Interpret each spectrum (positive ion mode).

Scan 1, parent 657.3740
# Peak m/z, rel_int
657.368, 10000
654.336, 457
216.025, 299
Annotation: The ion is C28H58NaO15+. This ion alone may not settle the call. RT = 3.6 min

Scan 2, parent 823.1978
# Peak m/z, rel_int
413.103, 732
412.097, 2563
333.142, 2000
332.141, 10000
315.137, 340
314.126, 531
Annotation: Tentative composition C34H37F2N6O12S2+. RT = 3.8 min.
Candidates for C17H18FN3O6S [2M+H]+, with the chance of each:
sulfociprofloxacin, O=C(O)c1cn(C2CC2)c2cc(N3CCN(S(=O)(=O)O)CC3)c(F)cc2c1=O: 0.30
something else: 0.70

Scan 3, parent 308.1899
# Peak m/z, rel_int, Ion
245.100, 737, 
230.082, 697, 
173.059, 957, 
157.080, 484, 
156.077, 10000, 
156.012, 1740, 
155.069, 986, C8H11O3+ loss of C9H15NO
154.060, 1637, 
141.054, 797, C7H9O3+ loss of C10H17NO
140.046, 359, 
127.050, 630, 
126.069, 306, 
124.051, 754, 
108.045, 7017, C6H6NO+
98.048, 334, 
92.049, 3247, C6H6N+
85.030, 544, C4H5O2+
80.049, 313, 
Annotation: Tentative composition C17H26NO4+. RT = 4.3 min

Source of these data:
Organism: Homo sapiens
Mass spectrometer: maXis
Material: feces
Clinical group: Crohn's disease
Study: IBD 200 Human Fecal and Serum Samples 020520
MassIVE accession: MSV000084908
